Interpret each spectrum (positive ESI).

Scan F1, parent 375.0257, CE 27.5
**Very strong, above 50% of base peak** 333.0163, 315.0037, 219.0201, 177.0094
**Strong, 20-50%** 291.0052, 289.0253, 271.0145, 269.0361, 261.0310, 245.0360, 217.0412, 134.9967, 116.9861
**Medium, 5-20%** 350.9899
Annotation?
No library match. No confident formula. Precursor loses C2H2O to 333.0163, C3H2O3 to 289.0253.

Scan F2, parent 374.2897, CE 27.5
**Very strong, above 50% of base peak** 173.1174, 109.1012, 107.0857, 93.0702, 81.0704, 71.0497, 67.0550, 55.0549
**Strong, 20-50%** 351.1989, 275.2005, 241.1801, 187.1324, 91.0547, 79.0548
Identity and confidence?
Ion C20H40NO5+, likely [M+NH4]+ of C20H36O5; structure open.
Assigned peaks: m/z 55.0549 C4H7+; m/z 67.0550 C5H7+; m/z 71.0497 C4H7O+; m/z 79.0548 C6H7+; m/z 81.0704 C6H9+; m/z 91.0547 C7H7+; m/z 93.0702 C7H9+; m/z 107.0857 C8H11+; m/z 109.1012 C8H13+; m/z 173.1174 C9H17O3+; m/z 187.1324 C10H19O3+; m/z 241.1801 C14H25O3+; m/z 275.2005 C18H27O2+ (loss of C2H13NO3)

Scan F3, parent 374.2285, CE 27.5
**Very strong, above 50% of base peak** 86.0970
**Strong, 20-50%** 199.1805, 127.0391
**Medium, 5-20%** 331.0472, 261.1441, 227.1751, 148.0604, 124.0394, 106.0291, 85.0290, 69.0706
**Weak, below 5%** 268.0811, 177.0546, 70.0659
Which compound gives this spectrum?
Tentatively Ile-Ile-Glu, CCC(C)C(N)C(=O)NC(C(=O)NC(CCC(=O)O)C(=O)O)C(C)CC or a related isomer (C17H31N3O6, [M+H]+).
Assigned peaks: m/z 69.0706 C5H9+; m/z 70.0659 C4H8N+; m/z 85.0290 C4H5O2+; m/z 86.0970 C5H12N+; m/z 106.0291 C6H4NO+; m/z 124.0394 C6H6NO2+; m/z 127.0391 C6H7O3+; m/z 148.0604 C5H10NO4+; m/z 177.0546 C10H9O3+; m/z 199.1805 C11H23N2O+; m/z 227.1751 C12H23N2O2+; m/z 261.1441 C11H21N2O5+
Chance of each structure for C17H31N3O6 [M+H]+: Ile-Ile-Glu, CCC(C)C(N)C(=O)NC(C(=O)NC(CCC(=O)O)C(=O)O)C(C)CC: 0.16; Leu-Leu-Glu, CC(C)CC(N)C(=O)NC(CC(C)C)C(=O)NC(CCC(=O)O)C(=O)O: 0.10; Ile-Leu-Glu, CCC(C)C(N)C(=O)NC(CC(C)C)C(=O)NC(CCC(=O)O)C(=O)O: 0.07; Leu-Ile-Glu, CCC(C)C(NC(=O)C(N)CC(C)C)C(=O)NC(CCC(=O)O)C(=O)O: 0.05; something else: 0.62

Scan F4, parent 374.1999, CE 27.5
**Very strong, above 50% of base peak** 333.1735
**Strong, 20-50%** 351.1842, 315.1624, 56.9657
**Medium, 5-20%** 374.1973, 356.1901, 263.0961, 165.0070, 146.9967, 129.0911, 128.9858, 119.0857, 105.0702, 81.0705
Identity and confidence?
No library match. No confident formula. Precursor loses H2O to 356.1901. Small ions: 129.0911 C7H13O2+, 119.0857 C9H11+, 105.0702 C8H9+.

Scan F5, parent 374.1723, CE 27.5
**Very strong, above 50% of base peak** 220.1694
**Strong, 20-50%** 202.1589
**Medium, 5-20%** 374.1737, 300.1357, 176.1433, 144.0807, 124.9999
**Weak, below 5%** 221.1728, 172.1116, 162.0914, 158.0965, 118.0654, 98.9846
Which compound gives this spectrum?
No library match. Formula candidates: C17H29NO6P+ (84% of fragment height). Small ions: 144.0807 C10H10N+.

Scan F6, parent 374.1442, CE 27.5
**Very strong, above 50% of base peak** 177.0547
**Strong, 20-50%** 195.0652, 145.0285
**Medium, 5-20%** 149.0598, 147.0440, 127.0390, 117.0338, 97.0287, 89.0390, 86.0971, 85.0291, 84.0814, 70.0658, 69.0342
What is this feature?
Tentatively COc1cc(C=CC(=O)O)ccc1OC1OC(CO)C(O)C(O)C1O or a related isomer (C16H20O9, [M+NH4]+). Class: Organooxygen compounds.
Assigned peaks: m/z 69.0342 C4H5O+; m/z 85.0291 C4H5O2+; m/z 89.0390 C7H5+; m/z 97.0287 C5H5O2+; m/z 117.0338 C8H5O+; m/z 127.0390 C6H7O3+; m/z 145.0285 C9H5O2+; m/z 147.0440 C9H7O2+; m/z 149.0598 C9H9O2+; m/z 177.0547 C10H9O3+; m/z 195.0652 C10H11O4+
Chance of each structure for C16H20O9 [M+NH4]+: COc1cc(C=CC(=O)O)ccc1OC1OC(CO)C(O)C(O)C1O: 0.59; Feruloyl Hexoside, COc1cc(C=CC(=O)OC2OC(CO)C(O)C(O)C2O)ccc1O: 0.12; something else: 0.29

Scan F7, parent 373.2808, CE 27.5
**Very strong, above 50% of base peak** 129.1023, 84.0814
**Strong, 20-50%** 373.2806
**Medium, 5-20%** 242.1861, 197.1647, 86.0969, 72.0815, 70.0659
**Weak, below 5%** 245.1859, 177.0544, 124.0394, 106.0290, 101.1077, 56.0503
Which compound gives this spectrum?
Tentatively Leu-Lys-Leu, CC(C)CC(N)C(=O)NC(CCCCN)C(=O)NC(CC(C)C)C(=O)O or a related isomer (C18H36N4O4, [M+H]+). Class: Polypeptides.
Assigned peaks: m/z 70.0659 C4H8N+; m/z 72.0815 C4H10N+; m/z 84.0814 C5H10N+; m/z 86.0969 C5H12N+; m/z 101.1077 C5H13N2+; m/z 124.0394 C6H6NO2+; m/z 129.1023 C6H13N2O+; m/z 197.1647 C11H21N2O+; m/z 242.1861 C12H24N3O2+; m/z 373.2806 C18H37N4O4+ precursor

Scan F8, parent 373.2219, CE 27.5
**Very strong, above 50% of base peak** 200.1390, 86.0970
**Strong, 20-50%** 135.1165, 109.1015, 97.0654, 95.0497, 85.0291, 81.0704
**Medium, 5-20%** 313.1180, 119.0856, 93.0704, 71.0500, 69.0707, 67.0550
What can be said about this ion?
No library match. No confident formula. Small ions: 135.1165 C10H15+, 119.0856 C9H11+, 109.1015 C8H13+, 97.0654 C6H9O+, 95.0497 C6H7O+, 93.0704 C7H9+, 86.0970 C5H12N+, 81.0704 C6H9+.

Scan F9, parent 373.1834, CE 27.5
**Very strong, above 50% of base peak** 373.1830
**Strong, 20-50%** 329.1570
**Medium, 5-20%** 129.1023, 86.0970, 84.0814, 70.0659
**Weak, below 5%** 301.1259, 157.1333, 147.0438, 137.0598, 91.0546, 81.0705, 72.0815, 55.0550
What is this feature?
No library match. No confident formula. Small ions: 157.1333 C8H17N2O+, 137.0598 C8H9O2+, 129.1023 C6H13N2O+, 91.0546 C7H7+, 86.0970 C5H12N+, 81.0705 C6H9+.

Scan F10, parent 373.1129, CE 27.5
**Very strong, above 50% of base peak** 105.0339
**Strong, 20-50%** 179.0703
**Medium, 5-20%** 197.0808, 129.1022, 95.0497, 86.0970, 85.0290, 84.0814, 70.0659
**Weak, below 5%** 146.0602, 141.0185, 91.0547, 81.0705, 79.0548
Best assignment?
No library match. No confident formula. Small ions: 129.1022 C6H13N2O+, 95.0497 C6H7O+, 86.0970 C5H12N+, 84.0814 C5H10N+.

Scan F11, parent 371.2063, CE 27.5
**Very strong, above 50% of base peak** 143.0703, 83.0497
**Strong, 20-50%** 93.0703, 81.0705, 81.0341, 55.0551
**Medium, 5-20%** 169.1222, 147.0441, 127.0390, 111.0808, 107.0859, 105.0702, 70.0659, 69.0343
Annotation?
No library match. No confident formula. Small ions: 169.1222 C10H17O2+, 143.0703 C7H11O3+, 127.0390 C6H7O3+, 111.0808 C7H11O+, 107.0859 C8H11+, 105.0702 C8H9+, 93.0703 C7H9+.

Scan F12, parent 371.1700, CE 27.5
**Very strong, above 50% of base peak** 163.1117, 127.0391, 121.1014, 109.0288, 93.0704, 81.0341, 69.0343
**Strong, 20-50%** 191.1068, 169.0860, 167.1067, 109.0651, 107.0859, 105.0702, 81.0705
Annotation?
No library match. No confident formula. Precursor loses C6H12O6 to 191.1068. Small ions: 163.1117 C11H15O+, 127.0391 C6H7O3+, 121.1014 C9H13+, 109.0651 C7H9O+, 109.0288 C6H5O2+, 107.0859 C8H11+, 105.0702 C8H9+, 93.0704 C7H9+.

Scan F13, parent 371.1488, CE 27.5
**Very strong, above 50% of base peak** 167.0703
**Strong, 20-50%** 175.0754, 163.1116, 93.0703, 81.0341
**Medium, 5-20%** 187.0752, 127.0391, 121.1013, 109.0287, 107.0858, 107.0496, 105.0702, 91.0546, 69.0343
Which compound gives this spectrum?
Best ion formula, uncertain: C21H23O6+. The call may need more than this one scan.
Assigned peaks: m/z 69.0343 C4H5O+; m/z 81.0341 C5H5O+; m/z 91.0546 C7H7+; m/z 93.0703 C7H9+; m/z 105.0702 C8H9+; m/z 107.0496 C7H7O+; m/z 107.0858 C8H11+; m/z 109.0287 C6H5O2+; m/z 121.1013 C9H13+; m/z 127.0391 C6H7O3+; m/z 163.1116 C11H15O+; m/z 167.0703 C9H11O3+; m/z 175.0754 C11H11O2+; m/z 187.0752 C12H11O2+
Chance of each structure for C21H22O6 [M+H]+: Kusunokinin, COc1ccc(CC2COC(=O)C2Cc2ccc3c(c2)OCO3)cc1OC: 0.15; Planinin, COc1ccc(C2OCC3C(c4ccc5c(c4)OCO5)OCC23)cc1OC: 0.08; something else: 0.77

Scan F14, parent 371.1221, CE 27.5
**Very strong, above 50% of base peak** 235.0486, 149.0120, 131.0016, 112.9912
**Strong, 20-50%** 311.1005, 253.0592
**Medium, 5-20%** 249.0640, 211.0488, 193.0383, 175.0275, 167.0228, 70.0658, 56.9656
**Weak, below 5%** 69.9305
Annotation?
Likely calcium adduct ion: CaC12H27O10+.

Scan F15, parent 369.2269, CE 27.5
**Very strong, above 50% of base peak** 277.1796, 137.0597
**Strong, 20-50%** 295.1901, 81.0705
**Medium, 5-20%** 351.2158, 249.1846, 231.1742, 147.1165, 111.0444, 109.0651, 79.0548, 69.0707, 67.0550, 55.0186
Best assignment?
Ion C20H33O6+, likely [M+H]+ of C20H32O6; structure open.
Assigned peaks: m/z 55.0186 C3H3O+; m/z 67.0550 C5H7+; m/z 69.0707 C5H9+; m/z 79.0548 C6H7+; m/z 81.0705 C6H9+; m/z 109.0651 C7H9O+; m/z 111.0444 C6H7O2+; m/z 137.0597 C8H9O2+; m/z 147.1165 C11H15+; m/z 231.1742 C16H23O+; m/z 249.1846 C16H25O2+; m/z 277.1796 C17H25O3+ (loss of C3H8O3); m/z 295.1901 C17H27O4+ (loss of C3H6O2)

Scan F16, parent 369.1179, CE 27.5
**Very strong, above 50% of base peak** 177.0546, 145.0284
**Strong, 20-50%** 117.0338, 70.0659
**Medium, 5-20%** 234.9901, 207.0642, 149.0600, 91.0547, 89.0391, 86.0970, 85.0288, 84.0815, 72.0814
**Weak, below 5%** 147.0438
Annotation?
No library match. No confident formula. Small ions: 91.0547 C7H7+, 89.0391 C7H5+, 86.0970 C5H12N+, 85.0288 C4H5O2+.

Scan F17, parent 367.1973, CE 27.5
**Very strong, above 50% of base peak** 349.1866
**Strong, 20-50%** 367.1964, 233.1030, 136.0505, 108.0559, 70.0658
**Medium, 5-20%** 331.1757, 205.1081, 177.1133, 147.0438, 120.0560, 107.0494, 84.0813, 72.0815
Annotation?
Ion C17H27N4O5+, likely [M+H]+ of C17H26N4O5; structure open. Class: Carboxylic acids and derivatives.
Assigned peaks: m/z 70.0658 C4H8N+; m/z 72.0815 C4H10N+; m/z 84.0813 C5H10N+; m/z 107.0494 C7H7O+; m/z 108.0559 C5H6N3+; m/z 120.0560 C6H6N3+; m/z 136.0505 C6H6N3O+; m/z 147.0438 C9H7O2+; m/z 233.1030 C11H13N4O2+; m/z 349.1866 C17H25N4O4+ (loss of H2O); m/z 367.1964 C17H27N4O5+ precursor

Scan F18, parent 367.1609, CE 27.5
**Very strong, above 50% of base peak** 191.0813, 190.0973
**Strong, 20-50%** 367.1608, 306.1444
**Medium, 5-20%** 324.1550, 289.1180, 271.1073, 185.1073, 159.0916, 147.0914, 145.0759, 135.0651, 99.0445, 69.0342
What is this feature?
Ion C16H23N4O6+, likely [M+H]+ of C16H22N4O6; structure open.
Assigned peaks: m/z 69.0342 C4H5O+; m/z 99.0445 C5H7O2+; m/z 135.0651 C5H11O4+; m/z 145.0759 C9H9N2+; m/z 147.0914 C9H11N2+; m/z 159.0916 C10H11N2+; m/z 185.1073 C12H13N2+; m/z 190.0973 C10H12N3O+; m/z 191.0813 C10H11N2O2+; m/z 271.1073 C15H15N2O3+ (loss of CH8N2O3); m/z 289.1180 C15H17N2O4+ (loss of CH6N2O2); m/z 306.1444 C15H20N3O4+ (loss of CH3NO2); m/z 324.1550 C15H22N3O5+ (loss of HNCO); m/z 367.1608 C16H23N4O6+ precursor

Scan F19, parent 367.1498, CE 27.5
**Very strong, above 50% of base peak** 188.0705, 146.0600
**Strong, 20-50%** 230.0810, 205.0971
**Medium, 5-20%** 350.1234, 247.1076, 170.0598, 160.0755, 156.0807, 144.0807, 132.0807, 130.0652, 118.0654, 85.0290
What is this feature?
Tentatively 1-beta-D-Glucopyranosyl-L-tryptophan, NC(Cc1cn(C2OC(CO)C(O)C(O)C2O)c2ccccc12)C(=O)O or a related isomer (C17H22N2O7, [M+H]+).
Assigned peaks: m/z 85.0290 C4H5O2+; m/z 118.0654 C8H8N+; m/z 130.0652 C9H8N+; m/z 132.0807 C9H10N+; m/z 144.0807 C10H10N+; m/z 146.0600 C9H8NO+; m/z 156.0807 C11H10N+; m/z 160.0755 C10H10NO+; m/z 170.0598 C11H8NO+; m/z 188.0705 C11H10NO2+; m/z 205.0971 C11H13N2O2+; m/z 230.0810 C13H12NO3+; m/z 247.1076 C13H15N2O3+; m/z 350.1234 C17H20NO7+ (loss of NH3)
Chance of each structure for C17H22N2O7 [M+H]+: Tryptophan 2-C-mannoside, NC(Cc1c(C2OC(CO)C(O)C(O)C2O)[nH]c2ccccc12)C(=O)O: 0.29; 1-beta-D-Glucopyranosyl-L-tryptophan, NC(Cc1cn(C2OC(CO)C(O)C(O)C2O)c2ccccc12)C(=O)O: 0.09; NC(Cc1c[nH]c2ccccc12)C(=O)OC1C(O)OC(CO)C(O)C1O: 0.04; something else: 0.58

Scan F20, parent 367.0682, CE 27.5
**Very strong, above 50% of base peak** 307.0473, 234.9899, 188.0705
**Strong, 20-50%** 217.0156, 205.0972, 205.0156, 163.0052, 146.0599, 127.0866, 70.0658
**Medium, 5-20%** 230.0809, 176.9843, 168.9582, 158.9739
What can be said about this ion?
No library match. Formula candidates: C15H16N2O7P+ (62% of fragment height). Precursor loses C2H4O2 to 307.0473, C6H10O5 to 205.0156. Small ions: 127.0866 C6H11N2O+.

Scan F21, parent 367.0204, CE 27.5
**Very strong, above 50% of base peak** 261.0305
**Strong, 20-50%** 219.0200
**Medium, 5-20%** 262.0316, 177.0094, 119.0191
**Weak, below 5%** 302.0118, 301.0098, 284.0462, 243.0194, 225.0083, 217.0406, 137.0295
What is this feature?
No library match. Formula candidates: C9H13N4O8P2+ (70% of fragment height); C12H12N2NaO8S+ (72% of fragment height).

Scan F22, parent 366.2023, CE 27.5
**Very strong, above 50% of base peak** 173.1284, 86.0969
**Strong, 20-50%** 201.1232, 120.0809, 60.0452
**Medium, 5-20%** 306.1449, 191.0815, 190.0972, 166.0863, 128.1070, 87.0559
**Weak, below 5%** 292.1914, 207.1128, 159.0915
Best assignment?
Tentatively Ser-Leu-Phe, CC(C)CC(NC(=O)C(N)CO)C(=O)NC(Cc1ccccc1)C(=O)O or a related isomer (C18H27N3O5, [M+H]+). Class: Polypeptides.
Assigned peaks: m/z 60.0452 C2H6NO+; m/z 86.0969 C5H12N+; m/z 87.0559 C3H7N2O+; m/z 120.0809 C8H10N+; m/z 128.1070 C7H14NO+; m/z 166.0863 C9H12NO2+; m/z 173.1284 C8H17N2O2+; m/z 190.0972 C10H12N3O+; m/z 191.0815 C10H11N2O2+; m/z 201.1232 C9H17N2O3+; m/z 207.1128 C11H15N2O2+; m/z 306.1449 C15H20N3O4+ (loss of C3H8O)
Chance of each structure for C18H27N3O5 [M+H]+: Ser-Leu-Phe, CC(C)CC(NC(=O)C(N)CO)C(=O)NC(Cc1ccccc1)C(=O)O: 0.26; Ser-Ile-Phe, CCC(C)C(NC(=O)C(N)CO)C(=O)NC(Cc1ccccc1)C(=O)O: 0.07; something else: 0.67

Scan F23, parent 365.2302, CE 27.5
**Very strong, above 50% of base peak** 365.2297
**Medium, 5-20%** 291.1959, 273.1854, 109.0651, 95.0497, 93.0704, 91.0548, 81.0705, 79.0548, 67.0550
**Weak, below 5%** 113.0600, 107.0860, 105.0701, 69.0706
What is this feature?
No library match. No confident formula. Small ions: 113.0600 C6H9O2+, 109.0651 C7H9O+, 107.0860 C8H11+, 105.0701 C8H9+, 95.0497 C6H7O+, 93.0704 C7H9+, 91.0548 C7H7+.

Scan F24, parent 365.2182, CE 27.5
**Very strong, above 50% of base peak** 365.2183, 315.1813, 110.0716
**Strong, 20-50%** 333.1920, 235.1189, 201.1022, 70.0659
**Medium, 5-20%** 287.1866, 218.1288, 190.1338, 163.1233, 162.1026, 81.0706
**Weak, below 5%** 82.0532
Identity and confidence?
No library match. Formula candidates: C18H29N4O4+ (74% of fragment height). Precursor loses CH4O to 333.1920. Small ions: 163.1233 C10H15N2+, 162.1026 C9H12N3+, 110.0716 C5H8N3+.

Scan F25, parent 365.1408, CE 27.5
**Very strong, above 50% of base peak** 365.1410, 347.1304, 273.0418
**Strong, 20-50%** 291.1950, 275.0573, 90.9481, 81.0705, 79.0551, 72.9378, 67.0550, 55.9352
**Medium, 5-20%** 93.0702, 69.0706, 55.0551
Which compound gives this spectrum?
Likely iron adduct ion: FeC18H29O4+.

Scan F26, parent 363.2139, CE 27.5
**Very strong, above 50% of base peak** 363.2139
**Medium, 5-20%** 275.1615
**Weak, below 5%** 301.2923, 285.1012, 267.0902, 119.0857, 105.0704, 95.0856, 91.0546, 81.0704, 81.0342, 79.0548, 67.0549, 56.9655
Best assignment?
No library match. No confident formula. Small ions: 119.0857 C9H11+, 105.0704 C8H9+, 95.0856 C7H11+, 91.0546 C7H7+, 81.0704 C6H9+, 79.0548 C6H7+.

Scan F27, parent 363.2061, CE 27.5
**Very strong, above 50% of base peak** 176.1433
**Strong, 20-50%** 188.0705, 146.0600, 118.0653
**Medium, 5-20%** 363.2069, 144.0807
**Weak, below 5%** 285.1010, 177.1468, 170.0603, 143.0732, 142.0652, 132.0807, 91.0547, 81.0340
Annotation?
Best ion formula, uncertain: C23H27N2O2+.
Assigned peaks: m/z 118.0653 C8H8N+; m/z 144.0807 C10H10N+; m/z 146.0600 C9H8NO+; m/z 170.0603 C11H8NO+; m/z 176.1433 C12H18N+; m/z 188.0705 C11H10NO2+; m/z 363.2069 C23H27N2O2+ precursor

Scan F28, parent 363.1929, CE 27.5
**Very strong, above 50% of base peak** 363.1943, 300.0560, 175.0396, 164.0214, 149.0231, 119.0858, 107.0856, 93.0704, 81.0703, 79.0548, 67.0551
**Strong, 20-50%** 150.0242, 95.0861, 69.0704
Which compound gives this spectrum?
Best ion formula, uncertain: C19H32KO4+.
Assigned peaks: m/z 67.0551 C5H7+; m/z 69.0704 C5H9+; m/z 79.0548 C6H7+; m/z 81.0703 C6H9+; m/z 93.0704 C7H9+; m/z 95.0861 C7H11+; m/z 107.0856 C8H11+; m/z 119.0858 C9H11+; m/z 363.1943 C19H32KO4+ precursor

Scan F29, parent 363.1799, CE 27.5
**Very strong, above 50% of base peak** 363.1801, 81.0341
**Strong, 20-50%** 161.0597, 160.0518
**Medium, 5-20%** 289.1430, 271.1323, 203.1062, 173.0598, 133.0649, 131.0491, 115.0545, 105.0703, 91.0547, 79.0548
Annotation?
Ion C20H27O6+, likely [M+H]+ of C20H26O6; structure open.
Assigned peaks: m/z 79.0548 C6H7+; m/z 81.0341 C5H5O+; m/z 91.0547 C7H7+; m/z 105.0703 C8H9+; m/z 115.0545 C9H7+; m/z 131.0491 C9H7O+; m/z 133.0649 C9H9O+; m/z 160.0518 C10H8O2+•; m/z 161.0597 C10H9O2+; m/z 173.0598 C11H9O2+; m/z 203.1062 C13H15O2+; m/z 271.1323 C17H19O3+ (loss of C3H8O3); m/z 289.1430 C17H21O4+ (loss of C3H6O2); m/z 363.1801 C20H27O6+ precursor

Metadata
Organism listed for the study: Vachellia farnesiana
Instrument: Q Exactive
Project: Reference metabolome of Vachellia farnesiana, several tissues, redundant spectra removed
